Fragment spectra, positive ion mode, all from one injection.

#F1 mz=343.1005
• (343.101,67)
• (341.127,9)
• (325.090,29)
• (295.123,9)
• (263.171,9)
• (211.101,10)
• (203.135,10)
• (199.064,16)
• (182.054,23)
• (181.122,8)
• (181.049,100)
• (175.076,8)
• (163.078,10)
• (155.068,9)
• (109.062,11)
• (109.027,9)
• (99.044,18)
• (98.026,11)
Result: Ion C15H19O9+, likely [M+H]+ of C15H18O9; structure open. This scan alone may not settle the call. It comes off at 196 s.
Peak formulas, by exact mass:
m/z 99.044 C5H7O2+
m/z 109.027 C6H5O2+
m/z 175.076 C11H11O2+
m/z 181.049 C9H9O4+
m/z 181.122 C11H17O2+
m/z 325.090 C15H17O8+
m/z 343.101 C15H19O9+ precursor

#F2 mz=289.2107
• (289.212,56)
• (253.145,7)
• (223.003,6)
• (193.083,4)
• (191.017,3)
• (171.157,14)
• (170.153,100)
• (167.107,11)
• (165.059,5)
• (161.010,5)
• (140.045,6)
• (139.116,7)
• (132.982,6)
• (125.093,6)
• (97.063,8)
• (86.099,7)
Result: Ion C14H29N2O4+, likely [M+H]+ of C14H28N2O4; structure open. This scan alone may not settle the call. It comes off at 189 s.
Candidates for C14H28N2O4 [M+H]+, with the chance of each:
2-[2-hydroxyethyl-[2-(octanoylamino)ethyl]amino]acetic acid, CCCCCCCC(=O)NCCN(CCO)CC(=O)O (0.31)
2-[1-hydroxyethyl-[2-(octanoylamino)ethyl]amino]acetic acid, CCCCCCCC(=O)NCCN(CC(=O)O)C(C)O (0.03)
other (0.66)
Peak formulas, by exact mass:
m/z 97.063 C6H9O+
m/z 170.153 C10H20NO+
m/z 289.212 C14H29N2O4+ precursor

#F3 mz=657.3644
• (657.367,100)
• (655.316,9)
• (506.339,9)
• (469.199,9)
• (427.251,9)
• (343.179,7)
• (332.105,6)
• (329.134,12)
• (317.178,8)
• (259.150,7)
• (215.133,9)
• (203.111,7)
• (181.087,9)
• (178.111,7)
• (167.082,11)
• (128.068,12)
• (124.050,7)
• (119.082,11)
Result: Ion formula probably C28H58NaO15+. This ion alone may not settle the call. It comes off at 183 s.

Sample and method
Source: Homo sapiens
Acquired on: maXis
Study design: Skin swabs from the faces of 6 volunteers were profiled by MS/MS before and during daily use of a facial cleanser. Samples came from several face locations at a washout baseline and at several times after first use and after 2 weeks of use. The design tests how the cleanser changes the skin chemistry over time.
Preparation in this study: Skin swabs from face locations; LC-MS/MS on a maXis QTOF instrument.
This injection: time: day 1, 4 hours after first use; treatment: Colgate facial cleanser; material: facial skin swab
Project: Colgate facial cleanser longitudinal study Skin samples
